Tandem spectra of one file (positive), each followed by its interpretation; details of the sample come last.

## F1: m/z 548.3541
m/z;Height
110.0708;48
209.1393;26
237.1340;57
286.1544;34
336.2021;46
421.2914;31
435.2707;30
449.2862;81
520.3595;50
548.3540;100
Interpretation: Likely formula C27H45N7O5 ([M+H]+, ion C27H46N7O5+). Estimated probability 0.80. RT = 3.7 min.
Annotated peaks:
110.0708 = C5H8N3+
209.1393 = C10H17N4O+
237.1340 = C11H17N4O2+
286.1544 = C16H20N3O2+
336.2021 = C16H26N5O3+
435.2707 = C21H35N6O4+
449.2862 = C22H37N6O4+ loss of C5H9NO
520.3595 = C26H46N7O4+ loss of CO
548.3540 = C27H46N7O5+ (precursor)

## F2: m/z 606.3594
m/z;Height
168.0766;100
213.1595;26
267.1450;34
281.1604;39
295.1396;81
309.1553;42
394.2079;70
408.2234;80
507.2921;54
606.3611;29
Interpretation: No confident formula. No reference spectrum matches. RT = 3.7 min

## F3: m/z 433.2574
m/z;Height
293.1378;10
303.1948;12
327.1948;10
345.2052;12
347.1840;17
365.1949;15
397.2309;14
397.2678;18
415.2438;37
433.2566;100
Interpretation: Likely formula C25H36O6 ([M+H]+, ion C25H37O6+). Estimated probability 0.90. RT = 3.8 min.
Annotated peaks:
293.1378 = C16H21O5+
303.1948 = C19H27O3+
327.1948 = C21H27O3+
345.2052 = C21H29O4+ loss of C4H8O2
347.1840 = C20H27O5+ loss of C5H10O
365.1949 = C20H29O6+ loss of C5H8
433.2566 = C25H37O6+ (precursor)
Possible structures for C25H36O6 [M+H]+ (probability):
Colupdox a, CC(C)=CCC12CC(C(C)(C)O)OC1=C(CC1OC1(C)C)C(O)=C(C(=O)C(C)C)C2=O 0.10
other 0.90

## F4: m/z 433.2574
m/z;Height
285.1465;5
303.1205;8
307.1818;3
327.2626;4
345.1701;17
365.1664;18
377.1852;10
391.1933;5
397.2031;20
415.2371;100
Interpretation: Ion formula probably C25H37O6+. A better scan would help confirm this. Some main peaks are unassigned, so the spectrum may be mixed. RT = 3.8 min

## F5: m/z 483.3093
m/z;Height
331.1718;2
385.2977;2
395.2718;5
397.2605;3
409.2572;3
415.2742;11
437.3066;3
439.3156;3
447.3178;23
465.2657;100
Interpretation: Ion formula C30H43O5+; adduct and structure open. A better scan would help confirm this. Some main peaks are unassigned, so the spectrum may be mixed. RT = 3.8 min

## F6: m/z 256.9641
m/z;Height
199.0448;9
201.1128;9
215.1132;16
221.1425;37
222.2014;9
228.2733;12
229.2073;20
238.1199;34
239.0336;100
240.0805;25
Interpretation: Reads as inorganic or metal-containing ion. A better scan would help confirm this. Estimated probability 0.78. RT = 3.8 min

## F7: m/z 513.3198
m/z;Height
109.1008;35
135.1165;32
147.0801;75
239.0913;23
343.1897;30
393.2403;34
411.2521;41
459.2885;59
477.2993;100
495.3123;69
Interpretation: Losses from the precursor: 2 H2O to 477.2993, 3 H2O to 459.2885. Low-mass fragments fit 135.1165 C10H15+, 109.1008 C8H13+. Tentative formulas, best first: C32H41N4O2+ 0.25. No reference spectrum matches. RT = 3.8 min

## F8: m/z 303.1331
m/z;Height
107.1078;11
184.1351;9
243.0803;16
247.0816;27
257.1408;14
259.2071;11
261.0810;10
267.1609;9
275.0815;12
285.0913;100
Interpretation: Ion formula probably C16H19N2O4+. A better scan would help confirm this. Some main peaks are unassigned, so the spectrum may be mixed. RT = 3.9 min

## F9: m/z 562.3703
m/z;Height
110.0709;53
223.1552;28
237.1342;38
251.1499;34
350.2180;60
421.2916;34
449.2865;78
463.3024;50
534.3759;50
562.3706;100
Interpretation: Likely formula C28H47N7O5 ([M+H]+, ion C28H48N7O5+). Estimated probability 0.80. RT = 3.9 min.
Annotated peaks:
110.0709 = C5H8N3+
223.1552 = C11H19N4O+
237.1342 = C11H17N4O2+
251.1499 = C12H19N4O2+
350.2180 = C17H28N5O3+
449.2865 = C22H37N6O4+
463.3024 = C23H39N6O4+ loss of C5H9NO
534.3759 = C27H48N7O4+ loss of CO
562.3706 = C28H48N7O5+ (precursor)

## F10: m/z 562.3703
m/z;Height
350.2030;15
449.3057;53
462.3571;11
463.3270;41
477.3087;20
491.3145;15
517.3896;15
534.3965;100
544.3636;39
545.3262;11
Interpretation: Ion formula probably C28H48N7O5+. A better scan would help confirm this. RT = 3.9 min

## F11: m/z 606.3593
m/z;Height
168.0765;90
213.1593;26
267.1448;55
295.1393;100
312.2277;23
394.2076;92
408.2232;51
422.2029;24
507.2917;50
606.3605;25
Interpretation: No confident formula. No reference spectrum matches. RT = 3.9 min

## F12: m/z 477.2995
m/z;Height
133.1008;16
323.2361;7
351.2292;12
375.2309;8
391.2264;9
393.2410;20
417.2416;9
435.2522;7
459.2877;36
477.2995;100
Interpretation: Losses from the precursor: H2O to 459.2877, C3H6 to 435.2522. Tentative formulas, best first: C31H41O4+ 0.88. Assuming C31H41O4+: peaks explained: 459.2877 C31H39O3+, 435.2522 C28H35O4+, 417.2416 C28H33O3+, 393.2410 C26H33O3+, 391.2264 C26H31O3+, 375.2309 C26H31O2+, 351.2292 C24H31O2+, 323.2361 C23H31O+, 133.1008 C10H13+. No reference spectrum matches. RT = 3.9 min

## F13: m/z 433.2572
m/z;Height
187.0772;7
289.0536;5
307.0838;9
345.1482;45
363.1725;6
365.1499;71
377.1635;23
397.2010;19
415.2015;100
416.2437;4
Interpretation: Ion formula C25H37O6+; adduct and structure open. A better scan would help confirm this. Some main peaks are unassigned, so the spectrum may be mixed. RT = 4.0 min

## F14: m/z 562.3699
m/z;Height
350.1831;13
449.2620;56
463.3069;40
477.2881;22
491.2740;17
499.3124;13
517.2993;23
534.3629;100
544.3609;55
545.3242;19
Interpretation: Ion formula probably C28H48N7O5+. A better scan would help confirm this. RT = 4.0 min

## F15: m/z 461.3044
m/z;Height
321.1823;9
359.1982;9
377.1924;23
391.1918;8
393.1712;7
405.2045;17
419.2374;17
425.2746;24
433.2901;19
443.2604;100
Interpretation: Ion formula probably C31H41O3+. Possibly formed in the source. Some main peaks are unassigned, so the spectrum may be mixed. RT = 4.1 min

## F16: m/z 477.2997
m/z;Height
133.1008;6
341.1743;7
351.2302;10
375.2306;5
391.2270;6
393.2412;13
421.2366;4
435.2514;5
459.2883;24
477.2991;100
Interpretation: Losses from the precursor: H2O to 459.2883, C3H6 to 435.2514, C4H8 to 421.2366. Tentative formulas, best first: C31H41O4+ 0.87. Assuming C31H41O4+: peaks explained: 459.2883 C31H39O3+, 435.2514 C28H35O4+, 421.2366 C27H33O4+, 393.2412 C26H33O3+, 391.2270 C26H31O3+, 375.2306 C26H31O2+, 351.2302 C24H31O2+, 341.1743 C21H25O4+, 133.1008 C10H13+. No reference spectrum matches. RT = 4.1 min

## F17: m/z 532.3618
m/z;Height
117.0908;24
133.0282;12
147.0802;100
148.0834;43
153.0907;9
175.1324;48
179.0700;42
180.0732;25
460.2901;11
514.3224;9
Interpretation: Low-mass fragments fit 117.0908 C6H13O2+. No confident formula. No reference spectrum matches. RT = 4.1 min

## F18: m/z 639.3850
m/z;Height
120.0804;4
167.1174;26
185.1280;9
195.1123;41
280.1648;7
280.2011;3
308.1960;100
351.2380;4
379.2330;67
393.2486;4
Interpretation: Ion formula probably C34H51N6O6+. Estimated probability 0.82. RT = 4.1 min.
Annotated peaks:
120.0804 = C8H10N+
167.1174 = C9H15N2O+
185.1280 = C9H17N2O2+
195.1123 = C10H15N2O2+
280.1648 = C14H22N3O3+
308.1960 = C16H26N3O3+
379.2330 = C19H31N4O4+

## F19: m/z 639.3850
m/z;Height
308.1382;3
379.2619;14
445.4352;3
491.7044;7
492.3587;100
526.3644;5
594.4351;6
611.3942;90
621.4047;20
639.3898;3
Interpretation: Ion formula probably C34H51N6O6+. A better scan would help confirm this. Estimated probability 0.81. RT = 4.1 min.
Annotated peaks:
379.2619 = C26H35O2+
526.3644 = C31H48N3O4+
639.3898 = C34H51N6O6+ (precursor)

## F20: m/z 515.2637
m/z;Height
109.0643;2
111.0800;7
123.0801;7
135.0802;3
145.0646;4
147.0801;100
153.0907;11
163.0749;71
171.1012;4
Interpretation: Low-mass fragments fit 123.0801 C8H11O+, 111.0800 C7H11O+. Tentative formulas, best first: C29H39O8+ 0.31. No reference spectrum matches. RT = 4.1 min

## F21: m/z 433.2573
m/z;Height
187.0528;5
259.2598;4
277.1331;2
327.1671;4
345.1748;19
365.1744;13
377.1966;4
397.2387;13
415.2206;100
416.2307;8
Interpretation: Ion formula C25H37O6+; adduct and structure open. A better scan would help confirm this. Some main peaks are unassigned, so the spectrum may be mixed. RT = 4.1 min

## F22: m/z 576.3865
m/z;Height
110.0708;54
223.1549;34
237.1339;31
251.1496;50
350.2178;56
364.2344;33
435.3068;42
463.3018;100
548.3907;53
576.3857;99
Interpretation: Likely formula C29H49N7O5 ([M+H]+, ion C29H50N7O5+). Likely class: Carboxylic acids and derivatives. Estimated probability 0.88. RT = 4.1 min.
Annotated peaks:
110.0708 = C5H8N3+
223.1549 = C11H19N4O+
237.1339 = C11H17N4O2+
251.1496 = C12H19N4O2+
350.2178 = C17H28N5O3+
463.3018 = C23H39N6O4+
548.3907 = C28H50N7O4+ loss of CO
576.3857 = C29H50N7O5+ (precursor)

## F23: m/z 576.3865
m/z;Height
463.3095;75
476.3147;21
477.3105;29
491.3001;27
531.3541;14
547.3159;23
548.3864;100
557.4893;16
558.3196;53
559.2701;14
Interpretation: Ion formula probably C29H50N7O5+. A better scan would help confirm this. RT = 4.1 min

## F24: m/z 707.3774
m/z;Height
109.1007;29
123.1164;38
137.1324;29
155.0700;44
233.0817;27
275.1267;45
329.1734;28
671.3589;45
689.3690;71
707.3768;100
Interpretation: Losses from the precursor: H2O to 689.3690, 2 H2O to 671.3589. Tentative formulas, best first: C41H55O10+ 0.80; C42H51N4O6+ 0.17. The first would be C41H54O10 as [M+H]+. Assuming C41H55O10+: assigned ions: 689.3690 C41H53O9+, 671.3589 C41H51O8+, 329.1734 C20H25O4+, 275.1267 C16H19O4+, 155.0700 C8H11O3+, 137.1324 C10H17+, 123.1164 C9H15+, 109.1007 C8H13+. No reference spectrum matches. RT = 4.1 min

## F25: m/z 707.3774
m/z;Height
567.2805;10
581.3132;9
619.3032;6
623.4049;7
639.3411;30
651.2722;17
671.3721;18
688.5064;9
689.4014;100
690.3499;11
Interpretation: Ion formula probably C42H51N4O6+. Some main peaks are unassigned, so the spectrum may be mixed. RT = 4.1 min

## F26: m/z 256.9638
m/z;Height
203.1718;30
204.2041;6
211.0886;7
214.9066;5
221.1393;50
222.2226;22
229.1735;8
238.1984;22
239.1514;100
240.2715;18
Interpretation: Reads as inorganic or metal-containing ion. A better scan would help confirm this. Estimated probability 0.78. RT = 4.2 min

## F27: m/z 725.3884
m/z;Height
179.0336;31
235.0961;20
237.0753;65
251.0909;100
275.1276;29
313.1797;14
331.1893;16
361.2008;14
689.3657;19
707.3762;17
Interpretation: Losses from the precursor: H2O to 707.3762, 2 H2O to 689.3657. Tentative formulas, best first: C41H57O11+ 0.77. The first would be C41H56O11 as [M+H]+. Assuming C41H57O11+: fragments: 707.3762 C41H55O10+, 689.3657 C41H53O9+, 361.2008 C21H29O5+, 331.1893 C20H27O4+, 313.1797 C20H25O3+, 275.1276 C16H19O4+, 251.0909 C13H15O5+, 237.0753 C12H13O5+, 235.0961 C13H15O4+, 179.0336 C9H7O4+. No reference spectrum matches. RT = 4.2 min

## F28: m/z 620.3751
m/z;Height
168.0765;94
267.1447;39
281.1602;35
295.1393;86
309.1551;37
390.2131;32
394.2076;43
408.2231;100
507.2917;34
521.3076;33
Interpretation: No confident formula. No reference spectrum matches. RT = 4.2 min

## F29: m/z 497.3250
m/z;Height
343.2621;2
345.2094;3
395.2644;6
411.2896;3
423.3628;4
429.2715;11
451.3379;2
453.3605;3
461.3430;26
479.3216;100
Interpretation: Ion formula C31H45O5+; adduct and structure open. A better scan would help confirm this. RT = 4.2 min

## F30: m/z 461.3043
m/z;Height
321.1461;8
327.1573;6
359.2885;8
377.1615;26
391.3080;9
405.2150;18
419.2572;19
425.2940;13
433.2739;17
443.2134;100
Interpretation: Losses from the precursor: C2H4 to 433.2739, C3H6 to 419.2572. No confident formula. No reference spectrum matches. RT = 4.2 min

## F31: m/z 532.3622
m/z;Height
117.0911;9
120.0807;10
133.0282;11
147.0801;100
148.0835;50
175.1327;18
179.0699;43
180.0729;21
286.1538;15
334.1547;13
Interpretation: Low-mass fragments fit 120.0807 C8H10N+, 117.0911 C6H13O2+. No confident formula. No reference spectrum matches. RT = 4.2 min

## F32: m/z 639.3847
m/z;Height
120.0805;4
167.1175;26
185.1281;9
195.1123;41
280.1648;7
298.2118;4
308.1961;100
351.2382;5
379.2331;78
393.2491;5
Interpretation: Ion formula probably C34H51N6O6+. Estimated probability 0.82. RT = 4.3 min.
Annotated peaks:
167.1175 = C9H15N2O+
185.1281 = C9H17N2O2+
195.1123 = C10H15N2O2+
280.1648 = C14H22N3O3+
308.1961 = C16H26N3O3+
351.2382 = C18H31N4O3+
379.2331 = C19H31N4O4+
393.2491 = C20H33N4O4+

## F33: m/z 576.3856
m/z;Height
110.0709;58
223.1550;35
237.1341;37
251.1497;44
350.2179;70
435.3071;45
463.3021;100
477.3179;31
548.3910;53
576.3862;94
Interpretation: Likely formula C29H49N7O5 ([M+H]+, ion C29H50N7O5+). Estimated probability 0.88. RT = 4.3 min.
Annotated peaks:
110.0709 = C5H8N3+
223.1550 = C11H19N4O+
237.1341 = C11H17N4O2+
251.1497 = C12H19N4O2+
350.2179 = C17H28N5O3+
463.3021 = C23H39N6O4+
477.3179 = C24H41N6O4+ loss of C5H9NO
548.3910 = C28H50N7O4+ loss of CO
576.3862 = C29H50N7O5+ (precursor)

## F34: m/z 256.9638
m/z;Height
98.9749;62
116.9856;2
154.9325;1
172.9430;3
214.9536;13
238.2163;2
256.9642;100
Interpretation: Reads as inorganic or metal-containing ion. Estimated probability 0.80. RT = 4.3 min

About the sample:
Source given for the study: soil microbial community
MS platform: LTQ Orbitrap Velos Pro
Preparation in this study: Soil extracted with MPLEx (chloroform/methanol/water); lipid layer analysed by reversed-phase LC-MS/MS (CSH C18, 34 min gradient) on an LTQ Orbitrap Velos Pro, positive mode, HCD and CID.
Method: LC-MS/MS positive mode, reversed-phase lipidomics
Time: 30 min after wet-up
Material: arid grassland soil
Treatment: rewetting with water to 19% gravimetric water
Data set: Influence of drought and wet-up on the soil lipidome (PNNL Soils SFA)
Tags: soil lipidomics, drought, wet-up
